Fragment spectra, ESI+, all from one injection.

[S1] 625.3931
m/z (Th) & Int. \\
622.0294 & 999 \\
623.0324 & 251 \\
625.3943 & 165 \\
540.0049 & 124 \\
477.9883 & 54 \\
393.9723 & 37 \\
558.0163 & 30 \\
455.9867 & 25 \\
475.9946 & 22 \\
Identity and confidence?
Tentative composition C32H58NaO10+. Another ion of the same compound would help confirm this. Some main peaks are unassigned, so the spectrum may be mixed. tR 6.6 min.

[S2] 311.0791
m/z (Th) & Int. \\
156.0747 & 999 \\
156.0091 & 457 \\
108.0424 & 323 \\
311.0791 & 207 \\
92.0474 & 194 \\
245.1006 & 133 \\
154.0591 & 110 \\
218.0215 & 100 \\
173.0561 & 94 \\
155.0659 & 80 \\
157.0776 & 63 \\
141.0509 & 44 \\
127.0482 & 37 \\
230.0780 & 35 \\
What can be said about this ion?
[M+H]+ of C12H14N4O4S, probably Sulfadimethoxine, COc1cc(NS(=O)(=O)c2ccc(N)cc2)nc(OC)n1. Class: Benzene and substituted derivatives. tR 3.8 min.
Ranked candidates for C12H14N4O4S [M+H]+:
  Sulfadimethoxine, COc1cc(NS(=O)(=O)c2ccc(N)cc2)nc(OC)n1: 79%
  sulphamoprine, COc1cc(OC)nc(NS(=O)(=O)c2ccc(N)cc2)n1: 9%
  Sulfadoxine, COc1ncnc(NS(=O)(=O)c2ccc(N)cc2)c1OC: 5%
  none of these: 7%
Assigned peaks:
  92.0474 C6H6N+ (*c1ccc(N)cc1)
  108.0424 C6H6NO+
  154.0591 C6H8N3O2+ (*Nc1cc(OC)nc(OC)n1)
  156.0091 C6H6NO2S+ (*S(=O)(=O)c1ccc(N)cc1)
  156.0747 C6H10N3O2+ (*Nc1cc(OC)nc(OC)n1)
  218.0215 C6H8N3O4S+ (*S(=O)(=O)Nc1cc(OC)nc(OC)n1)
  245.1006 C12H13N4O2+
  311.0791 precursor

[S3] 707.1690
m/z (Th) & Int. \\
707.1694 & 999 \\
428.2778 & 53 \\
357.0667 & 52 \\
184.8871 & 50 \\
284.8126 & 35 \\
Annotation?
Reads as siloxane background ion. A better scan would help confirm this. tR 9.3 min.

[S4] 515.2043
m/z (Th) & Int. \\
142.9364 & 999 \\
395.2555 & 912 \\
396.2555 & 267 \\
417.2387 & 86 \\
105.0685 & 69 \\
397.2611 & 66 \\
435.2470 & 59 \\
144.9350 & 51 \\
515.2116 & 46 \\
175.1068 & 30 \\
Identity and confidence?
Tentative composition C29H33ClN2NaO3+. Another ion of the same compound would help confirm this. Some main peaks are unassigned, so the spectrum may be mixed. tR 4.9 min.

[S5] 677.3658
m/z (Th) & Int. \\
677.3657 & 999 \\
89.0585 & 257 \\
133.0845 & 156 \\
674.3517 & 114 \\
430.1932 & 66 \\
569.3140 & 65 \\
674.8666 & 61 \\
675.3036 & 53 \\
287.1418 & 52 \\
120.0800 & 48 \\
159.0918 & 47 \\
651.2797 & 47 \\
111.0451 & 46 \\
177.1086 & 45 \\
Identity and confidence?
Small ions: 120.0800 C8H10N+, 89.0585 C4H9O2+. Often a marker: 120.0800 (phenylalanine immonium), 89.0585 (polyethylene glycol unit); isomers are possible. tR 3.9 min.

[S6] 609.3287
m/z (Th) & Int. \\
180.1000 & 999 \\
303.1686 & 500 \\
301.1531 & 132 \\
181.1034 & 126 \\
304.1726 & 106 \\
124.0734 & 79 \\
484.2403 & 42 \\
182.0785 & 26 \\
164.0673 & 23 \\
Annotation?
C33H45N4O7+; most likely C33H44N4O7 as [M+H]+. No structure assigned. Class: Tetrapyrroles and derivatives. tR 4.4 min.
Ranked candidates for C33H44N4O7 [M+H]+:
  CCC1=C(C)C(Cc2[nH]c(Cc3[nH]c(CC4NC(=O)C(C)=C4CCO)c(C)c3CCC(=O)O)c(CCC(=O)O)c2C)NC1=O: 30%
  CC=C1C(=O)NC(Cc2[nH]c(Cc3[nH]c(=CC4NC(=O)C(C)C4CC)c(=CO)c3CCC(=O)O)c(CCC(=O)O)c2C)C1C: 4%
  CCC1C(=O)NC(Cc2[nH]c(Cc3[nH]c(C=C4NC(=O)C(C)C4CC)c(C)c3CCC(=O)O)c(CCC(=O)O)c2C)C1=CO: 4%
  none of these: 62%
Assigned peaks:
  124.0734 C7H10NO+
  180.1000 C10H14NO2+

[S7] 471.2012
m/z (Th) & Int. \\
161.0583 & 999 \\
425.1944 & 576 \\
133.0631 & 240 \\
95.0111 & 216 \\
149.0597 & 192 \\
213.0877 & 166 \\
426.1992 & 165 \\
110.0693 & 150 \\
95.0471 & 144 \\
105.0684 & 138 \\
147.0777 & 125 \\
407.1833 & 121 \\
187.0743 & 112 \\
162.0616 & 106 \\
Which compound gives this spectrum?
[M+H]+ of C26H30O8; best candidate, uncertain: Limonin, CC1(C)OC2CC(=O)OCC23C1CC(=O)C1(C)C3CCC2(C)C(c3ccoc3)OC(=O)C3OC321. tR 3.4 min.
Ranked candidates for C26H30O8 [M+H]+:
  Limonin, CC1(C)OC2CC(=O)OCC23C1CC(=O)C1(C)C3CCC2(C)C(c3ccoc3)OC(=O)C3OC321: 58%
  none of these: 42%
Assigned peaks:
  95.0111 C5H3O2+
  95.0471 C6H7O+
  105.0684 C8H9+
  133.0631 C9H9O+
  147.0777 C10H11O+
  149.0597 C9H9O2+
  161.0583 C10H9O2+
  187.0743 C12H11O2+
  213.0877 C14H13O2+
  407.1833 C25H27O5+
  425.1944 C25H29O6+

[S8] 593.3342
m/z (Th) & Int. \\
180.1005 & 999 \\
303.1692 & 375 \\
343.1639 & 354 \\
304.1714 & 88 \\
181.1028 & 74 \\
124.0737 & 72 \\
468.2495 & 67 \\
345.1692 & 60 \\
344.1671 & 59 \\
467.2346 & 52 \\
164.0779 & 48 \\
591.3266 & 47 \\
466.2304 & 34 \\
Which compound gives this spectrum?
[M+H]+ of C33H44N4O6; best candidate, uncertain: Urobilinogen, CCC1=C(C)C(Cc2[nH]c(Cc3[nH]c(CC4NC(=O)C(C)=C4CC)c(C)c3CCC(=O)O)c(CCC(=O)O)c2C)NC1=O. Class: Tetrapyrroles and derivatives. tR 5.3 min.
Ranked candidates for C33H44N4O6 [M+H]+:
  Urobilinogen, CCC1=C(C)C(Cc2[nH]c(Cc3[nH]c(CC4NC(=O)C(C)=C4CC)c(C)c3CCC(=O)O)c(CCC(=O)O)c2C)NC1=O: 64%
  CCC1=C(C)C(Cc2[nH]c(Cc3[nH]c(CC4NC(=O)C(CC)=C4C)c(C)c3CCC(=O)O)c(CCC(=O)O)c2C)NC1=O: 6%
  none of these: 30%
Assigned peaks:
  124.0737 C7H10NO+
  180.1005 C10H14NO2+
  467.2346 C28H35O6+
  468.2495 C31H34NO3+

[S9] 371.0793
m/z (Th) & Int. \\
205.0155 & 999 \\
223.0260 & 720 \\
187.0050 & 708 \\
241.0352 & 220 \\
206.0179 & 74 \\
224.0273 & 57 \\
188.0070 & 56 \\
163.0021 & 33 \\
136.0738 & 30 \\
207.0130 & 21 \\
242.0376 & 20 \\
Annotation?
Formula candidates: C17H15N4O4S+ (score 0.27, explains 95%). tR 2.8 min.

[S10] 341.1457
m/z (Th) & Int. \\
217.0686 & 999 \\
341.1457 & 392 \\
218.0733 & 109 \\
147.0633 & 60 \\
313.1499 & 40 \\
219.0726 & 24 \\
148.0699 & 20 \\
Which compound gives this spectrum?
Tentative composition C17H22N2NaO4+. A better scan would help confirm this. tR 3.9 min.
Assigned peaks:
  147.0633 C6H11O4+
  341.1457 precursor

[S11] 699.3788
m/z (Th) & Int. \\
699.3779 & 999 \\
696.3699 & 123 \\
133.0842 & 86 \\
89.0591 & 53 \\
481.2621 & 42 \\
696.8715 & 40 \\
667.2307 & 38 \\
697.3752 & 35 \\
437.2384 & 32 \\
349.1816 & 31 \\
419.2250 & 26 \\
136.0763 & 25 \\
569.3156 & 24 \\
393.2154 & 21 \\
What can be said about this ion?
Small ions: 89.0591 C4H9O2+. Often a marker: 89.0591 (polyethylene glycol unit); isomers are possible. tR 4.0 min.

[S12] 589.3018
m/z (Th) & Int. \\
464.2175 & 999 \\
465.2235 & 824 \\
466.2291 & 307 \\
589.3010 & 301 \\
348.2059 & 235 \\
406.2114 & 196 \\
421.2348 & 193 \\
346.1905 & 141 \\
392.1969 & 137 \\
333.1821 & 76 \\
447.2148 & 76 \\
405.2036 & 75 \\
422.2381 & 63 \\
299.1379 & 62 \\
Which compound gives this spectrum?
C33H41N4O6+; most likely C33H40N4O6 as [M+H]+. No structure assigned. Class: Tetrapyrroles and derivatives. tR 4.6 min.
Ranked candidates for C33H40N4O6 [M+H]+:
  CC=C1C(=CC2=NC(=Cc3[nH]c(CC4NC(=O)C(CC)=C4C)c(C)c3CCC(=O)O)C(CCC(=O)O)=C2C)NC(=O)C1C (in silico): 13%
  none of these: 87%
Assigned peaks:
  333.1821 C23H25O2+
  392.1969 C28H26NO+
  405.2036 C26H29O4+
  465.2235 C28H33O6+
  589.3010 precursor

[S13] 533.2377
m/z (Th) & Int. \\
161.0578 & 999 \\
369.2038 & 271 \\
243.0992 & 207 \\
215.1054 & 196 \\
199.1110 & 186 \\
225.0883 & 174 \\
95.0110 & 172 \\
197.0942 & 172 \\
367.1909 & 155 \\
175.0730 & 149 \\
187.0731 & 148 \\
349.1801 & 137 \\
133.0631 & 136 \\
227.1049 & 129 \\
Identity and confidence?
Tentatively Nomilinic acid, CC(=O)OC(CC(=O)O)C1(C)C(C(C)(C)O)CC(=O)C2(C)C1CCC1(C)C(c3ccoc3)OC(=O)C3OC312 or a related isomer (C28H36O10, [M+H]+). tR 4.0 min.
Ranked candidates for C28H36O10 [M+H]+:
  Nomilinic acid, CC(=O)OC(CC(=O)O)C1(C)C(C(C)(C)O)CC(=O)C2(C)C1CCC1(C)C(c3ccoc3)OC(=O)C3OC312: 29%
  CC(=O)OC(C)(C)C1C(=O)CC2(C)C(CCC3(C)C(c4ccoc4)OC(=O)C4OC432)C1(C)C(O)CC(=O)O: 6%
  CC(=O)OC1CC2C(C)(C)OC(=O)CC(O)C2(C)C2C(O)CC3(C)C(c4ccoc4)OC(=O)C4OC43C12C: 5%
  none of these: 60%
Assigned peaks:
  95.0110 C5H3O2+
  133.0631 C9H9O+
  161.0578 C10H9O2+
  175.0730 C11H11O2+
  187.0731 C12H11O2+
  197.0942 C14H13O+
  199.1110 C14H15O+
  215.1054 C14H15O2+
  225.0883 C15H13O2+
  227.1049 C15H15O2+
  243.0992 C15H15O3+
  349.1801 C16H29O8+
  367.1909 C16H31O9+

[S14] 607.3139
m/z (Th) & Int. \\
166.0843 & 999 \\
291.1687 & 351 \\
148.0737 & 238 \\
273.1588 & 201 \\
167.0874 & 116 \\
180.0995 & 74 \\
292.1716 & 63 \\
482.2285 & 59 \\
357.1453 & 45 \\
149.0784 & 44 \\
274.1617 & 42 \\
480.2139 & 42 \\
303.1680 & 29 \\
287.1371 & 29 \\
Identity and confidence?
C33H43N4O7+; most likely C33H42N4O7 as [M+H]+. No structure assigned. Class: Tetrapyrroles and derivatives. tR 4.7 min.
Assigned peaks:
  148.0737 C9H10NO+
  166.0843 C9H12NO2+
  180.0995 C10H14NO2+
  357.1453 C24H21O3+
  480.2139 C31H30NO4+
  482.2285 C31H32NO4+

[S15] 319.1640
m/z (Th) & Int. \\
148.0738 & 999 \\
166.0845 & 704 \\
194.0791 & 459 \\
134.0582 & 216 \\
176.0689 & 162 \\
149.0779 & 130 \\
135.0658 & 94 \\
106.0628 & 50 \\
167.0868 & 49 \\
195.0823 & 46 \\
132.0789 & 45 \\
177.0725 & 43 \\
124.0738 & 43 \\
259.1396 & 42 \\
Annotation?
C17H23N2O4+; most likely C17H22N2O4 as [M+H]+. No structure assigned. tR 3.8 min.
Assigned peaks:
  106.0628 C7H8N+
  124.0738 C7H10NO+
  132.0789 C9H10N+
  134.0582 C8H8NO+
  148.0738 C9H10NO+
  166.0845 C9H12NO2+
  176.0689 C10H10NO2+
  194.0791 C10H12NO3+
  259.1396 C15H19N2O2+

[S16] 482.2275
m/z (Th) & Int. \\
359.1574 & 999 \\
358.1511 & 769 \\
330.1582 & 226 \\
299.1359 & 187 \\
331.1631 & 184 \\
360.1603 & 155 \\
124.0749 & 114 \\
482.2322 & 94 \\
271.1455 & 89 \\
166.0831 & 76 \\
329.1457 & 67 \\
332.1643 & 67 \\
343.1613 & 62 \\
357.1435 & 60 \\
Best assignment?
C26H32N3O6+; most likely C26H31N3O6 as [M+H]+. No structure assigned. Class: Tetrapyrroles and derivatives. tR 4.3 min.
Assigned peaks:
  124.0749 C7H10NO+
  166.0831 C9H12NO2+
  271.1455 C21H19+
  299.1359 C17H19N2O3+
  329.1457 C18H21N2O4+
  330.1582 C21H20N3O+
  343.1613 C19H23N2O4+

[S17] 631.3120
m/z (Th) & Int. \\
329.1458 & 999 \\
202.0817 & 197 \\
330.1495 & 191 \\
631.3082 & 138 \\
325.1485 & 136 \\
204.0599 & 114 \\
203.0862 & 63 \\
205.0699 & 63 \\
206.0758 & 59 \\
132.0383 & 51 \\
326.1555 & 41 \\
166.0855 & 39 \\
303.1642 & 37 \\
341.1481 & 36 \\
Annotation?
Tentative composition C33H44N4NaO7+. tR 4.5 min.
Ranked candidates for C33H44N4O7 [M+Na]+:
  CCC1=C(C)C(Cc2[nH]c(Cc3[nH]c(CC4NC(=O)C(C)=C4CCO)c(C)c3CCC(=O)O)c(CCC(=O)O)c2C)NC1=O: 25%
  none of these: 75%
Assigned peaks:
  132.0383 C3H6N3O3+
  631.3082 precursor

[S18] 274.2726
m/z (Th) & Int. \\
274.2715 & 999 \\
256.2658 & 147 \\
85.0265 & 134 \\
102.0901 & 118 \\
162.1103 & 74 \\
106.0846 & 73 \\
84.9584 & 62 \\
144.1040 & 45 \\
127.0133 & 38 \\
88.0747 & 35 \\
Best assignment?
C16H36NO2+; most likely C16H35NO2 as [M+H]+. No structure assigned. tR 5.2 min.

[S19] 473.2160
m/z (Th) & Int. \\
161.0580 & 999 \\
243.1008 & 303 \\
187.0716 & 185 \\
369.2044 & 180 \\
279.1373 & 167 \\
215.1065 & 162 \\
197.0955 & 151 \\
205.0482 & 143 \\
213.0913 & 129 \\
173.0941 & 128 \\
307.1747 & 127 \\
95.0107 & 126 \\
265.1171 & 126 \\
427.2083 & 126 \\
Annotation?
Tentative composition C26H33O8+. tR 4.8 min.
Ranked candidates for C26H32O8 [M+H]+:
  CC1(C)OC2CC(=O)OCC23C1CC(O)C1(C)C3CCC2(C)C(c3ccoc3)OC(=O)C3OC321: 40%
  none of these: 60%
Assigned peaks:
  95.0107 C5H3O2+
  161.0580 C10H9O2+
  173.0941 C12H13O+
  187.0716 C12H11O2+
  197.0955 C14H13O+
  205.0482 C11H9O4+
  215.1065 C14H15O2+
  243.1008 C15H15O3+
  265.1171 C18H17O2+
  279.1373 C19H19O2+
  307.1747 C14H27O7+
  369.2044 C23H29O4+
  427.2083 C25H31O6+

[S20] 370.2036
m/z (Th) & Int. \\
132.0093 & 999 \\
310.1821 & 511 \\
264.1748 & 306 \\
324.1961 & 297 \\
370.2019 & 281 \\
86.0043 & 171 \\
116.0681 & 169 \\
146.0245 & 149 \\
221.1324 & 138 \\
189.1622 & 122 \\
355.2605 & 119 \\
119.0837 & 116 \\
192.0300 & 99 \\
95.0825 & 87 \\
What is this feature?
C19H32NO4S+; most likely C19H31NO4S as [M+H]+. No structure assigned. Class: Carboxylic acids and derivatives. tR 5.2 min.
Assigned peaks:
  86.0043 C3H4NS+
  116.0681 C5H10NO2+
  119.0837 C9H11+
  132.0093 C4H6NO2S+
  146.0245 C5H8NO2S+
  189.1622 C14H21+
  192.0300 C6H10NO4S+
  264.1748 C16H26NS+
  310.1821 C17H28NO2S+
  324.1961 C18H30NO2S+
  370.2019 precursor

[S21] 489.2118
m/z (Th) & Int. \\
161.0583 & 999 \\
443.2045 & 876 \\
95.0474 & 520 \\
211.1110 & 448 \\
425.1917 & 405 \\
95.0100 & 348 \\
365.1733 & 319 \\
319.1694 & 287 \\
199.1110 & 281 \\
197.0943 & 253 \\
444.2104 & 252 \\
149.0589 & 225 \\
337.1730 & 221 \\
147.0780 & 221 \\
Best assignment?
Tentative composition C26H33O9+. tR 3.1 min.
Ranked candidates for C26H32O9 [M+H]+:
  Ichangin, CC(C)(O)C1CC(=O)C2(C)C(CCC3(C)C(c4ccoc4)OC(=O)C4OC432)C12COC(=O)CC2O: 23%
  Limonoate A-ring-lactone, CC1(C)OC2CC(=O)OCC23C1CC(=O)C1(C)C3CCC(C)(C(O)c2ccoc2)C12OC2C(=O)O: 6%
  isolimonoic acid, CC1(C)OCC2(C(O)CC(=O)O)C1CC(=O)C1(C)C2CCC2(C)C(c3ccoc3)OC(=O)C3OC321: 5%
  none of these: 66%
Assigned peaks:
  95.0100 C5H3O2+
  95.0474 C6H7O+
  147.0780 C10H11O+
  149.0589 C9H9O2+
  161.0583 C10H9O2+
  197.0943 C14H13O+
  199.1110 C14H15O+
  211.1110 C15H15O+
  319.1694 C15H27O7+
  337.1730 C22H25O3+
  425.1917 C25H29O6+
  443.2045 C25H31O7+

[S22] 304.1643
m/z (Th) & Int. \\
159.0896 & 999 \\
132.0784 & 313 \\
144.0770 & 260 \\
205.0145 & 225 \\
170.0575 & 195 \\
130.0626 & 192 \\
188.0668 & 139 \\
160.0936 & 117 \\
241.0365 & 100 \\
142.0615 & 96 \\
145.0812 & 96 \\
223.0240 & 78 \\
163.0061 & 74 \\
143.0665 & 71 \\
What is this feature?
Tentatively tryptophylvaline, CC(C)C(NC(=O)C(N)Cc1c[nH]c2ccccc12)C(=O)O or a related isomer (C16H21N3O3, [M+H]+). Class: Carboxylic acids and derivatives. tR 2.4 min.
Ranked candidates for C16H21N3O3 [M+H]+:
  tryptophylvaline, CC(C)C(NC(=O)C(N)Cc1c[nH]c2ccccc12)C(=O)O: 70%
  none of these: 30%
Assigned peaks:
  130.0626 C9H8N+
  132.0784 C9H10N+
  159.0896 C10H11N2+
  170.0575 C11H8NO+
  188.0668 C11H10NO2+

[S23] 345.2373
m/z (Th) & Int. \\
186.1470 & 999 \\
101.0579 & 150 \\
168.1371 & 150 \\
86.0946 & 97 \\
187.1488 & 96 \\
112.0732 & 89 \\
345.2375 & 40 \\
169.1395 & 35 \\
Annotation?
C17H33N2O5+; most likely C17H32N2O5 as [M+H]+. No structure assigned. Class: Carboxylic acids and derivatives. tR 2.8 min.
Assigned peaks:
  86.0946 C5H12N+
  101.0579 C5H9O2+
  112.0732 C6H10NO+
  168.1371 C10H18NO+
  186.1470 C10H20NO2+
  345.2375 precursor

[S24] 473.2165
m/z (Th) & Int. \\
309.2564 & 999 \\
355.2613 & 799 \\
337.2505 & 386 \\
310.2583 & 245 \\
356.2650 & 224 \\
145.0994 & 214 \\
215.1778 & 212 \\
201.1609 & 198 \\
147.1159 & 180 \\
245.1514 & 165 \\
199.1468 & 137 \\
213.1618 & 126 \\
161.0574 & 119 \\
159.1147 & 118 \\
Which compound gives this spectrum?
Tentative composition C26H33O8+. A better scan would help confirm this. tR 4.9 min.
Ranked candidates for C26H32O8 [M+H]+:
  CC1(C)OC2CC(=O)OCC23C1CC(O)C1(C)C3CCC2(C)C(c3ccoc3)OC(=O)C3OC321: 25%
  none of these: 75%
Assigned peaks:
  145.0994 C11H13+
  147.1159 C11H15+
  159.1147 C12H15+
  161.0574 C10H9O2+
  199.1468 C15H19+
  201.1609 C15H21+
  213.1618 C16H21+
  215.1778 C16H23+
  245.1514 C16H21O2+

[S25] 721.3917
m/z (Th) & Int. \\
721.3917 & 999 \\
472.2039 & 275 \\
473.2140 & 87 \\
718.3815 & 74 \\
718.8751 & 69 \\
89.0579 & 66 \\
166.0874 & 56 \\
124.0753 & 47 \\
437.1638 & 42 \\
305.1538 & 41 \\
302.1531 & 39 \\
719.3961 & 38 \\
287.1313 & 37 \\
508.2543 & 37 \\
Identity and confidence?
Tentative composition C43H53N4O6+. A better scan would help confirm this. tR 4.0 min.
Assigned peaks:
  124.0753 C7H10NO+
  287.1313 C11H19N4O5+
  302.1531 C21H20NO+
  437.1638 C24H25N2O6+
  472.2039 C29H30NO5+
  508.2543 C32H34N3O3+
  721.3917 precursor

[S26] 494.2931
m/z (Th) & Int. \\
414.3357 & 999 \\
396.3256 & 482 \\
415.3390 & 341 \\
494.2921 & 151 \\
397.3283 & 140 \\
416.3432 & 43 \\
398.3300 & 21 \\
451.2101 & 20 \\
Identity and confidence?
C27H44NO5S+; most likely C27H43NO5S as [M+H]+. No structure assigned. tR 4.2 min.
Assigned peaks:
  396.3256 C27H42NO+
  414.3357 C27H44NO2+
  494.2921 precursor

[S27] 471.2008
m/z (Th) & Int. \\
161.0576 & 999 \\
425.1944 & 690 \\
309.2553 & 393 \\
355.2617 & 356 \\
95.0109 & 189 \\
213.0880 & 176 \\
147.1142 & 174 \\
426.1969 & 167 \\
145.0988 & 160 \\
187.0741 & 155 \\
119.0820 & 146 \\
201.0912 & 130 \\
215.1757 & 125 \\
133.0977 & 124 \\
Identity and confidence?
Tentatively Limonin, CC1(C)OC2CC(=O)OCC23C1CC(=O)C1(C)C3CCC2(C)C(c3ccoc3)OC(=O)C3OC321 or a related isomer (C26H30O8, [M+H]+). tR 4.9 min.
Ranked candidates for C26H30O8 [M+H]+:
  Limonin, CC1(C)OC2CC(=O)OCC23C1CC(=O)C1(C)C3CCC2(C)C(c3ccoc3)OC(=O)C3OC321: 28%
  CC1(O)CC2CC(=O)OCC23C1CC(=O)C1(C)C3CCC2(C)C(c3ccoc3)OC(=O)C3OC321: 5%
  CC1(C)OC2CC(=O)OCC23C1CC(=O)C1(C)C3CCC2(C)C(c3ccco3)OC(=O)C3OC321: 5%
  none of these: 62%
Assigned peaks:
  95.0109 C5H3O2+
  145.0988 C11H13+
  147.1142 C11H15+
  161.0576 C10H9O2+
  187.0741 C12H11O2+
  213.0880 C14H13O2+
  215.1757 C16H23+
  425.1944 C25H29O6+

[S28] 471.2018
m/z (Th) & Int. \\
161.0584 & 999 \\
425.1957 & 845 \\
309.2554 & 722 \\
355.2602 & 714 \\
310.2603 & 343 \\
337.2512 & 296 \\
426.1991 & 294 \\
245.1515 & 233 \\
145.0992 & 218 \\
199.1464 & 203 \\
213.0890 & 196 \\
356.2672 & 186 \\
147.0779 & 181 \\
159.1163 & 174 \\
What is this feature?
[M+H]+ of C26H30O8; best candidate, uncertain: Limonin, CC1(C)OC2CC(=O)OCC23C1CC(=O)C1(C)C3CCC2(C)C(c3ccoc3)OC(=O)C3OC321. Class: Steroids and steroid derivatives. tR 4.9 min.
Ranked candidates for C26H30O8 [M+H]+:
  Limonin, CC1(C)OC2CC(=O)OCC23C1CC(=O)C1(C)C3CCC2(C)C(c3ccoc3)OC(=O)C3OC321: 58%
  CC1(C)OC2CC(=O)OCC23C1CC(=O)C1(C)C3CCC2(C)C(c3ccco3)OC(=O)C3OC321: 4%
  CC12COC3C1C(C)(C=CC(=O)O2)C1CCC2(C)C(c4ccoc4)OC(=O)C4OC42C1(C)C3O: 3%
  none of these: 35%
Assigned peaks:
  145.0992 C11H13+
  147.0779 C10H11O+
  159.1163 C12H15+
  161.0584 C10H9O2+
  199.1464 C15H19+
  213.0890 C14H13O2+
  245.1515 C16H21O2+

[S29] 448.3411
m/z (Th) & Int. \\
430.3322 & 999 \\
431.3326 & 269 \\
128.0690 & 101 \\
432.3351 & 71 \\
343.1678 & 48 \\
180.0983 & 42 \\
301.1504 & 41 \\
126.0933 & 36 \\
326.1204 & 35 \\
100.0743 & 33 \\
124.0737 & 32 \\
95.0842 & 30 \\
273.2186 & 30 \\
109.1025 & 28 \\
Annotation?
The ion is C27H46NO4+. A better scan would help confirm this. tR 4.1 min.

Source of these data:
Source: Homo sapiens
Mass spectrometer: maXis
Preparation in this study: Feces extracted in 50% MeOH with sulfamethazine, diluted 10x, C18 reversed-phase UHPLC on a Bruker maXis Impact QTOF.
Method: C18 RP-UHPLC, Bruker maXis Impact
Clinical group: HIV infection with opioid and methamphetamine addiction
Material: feces
Extract: 50% methanol
Treatment: no buffer
Study: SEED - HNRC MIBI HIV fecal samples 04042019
Keywords: CMI, SEED, HIV, fecal, Human
Accession: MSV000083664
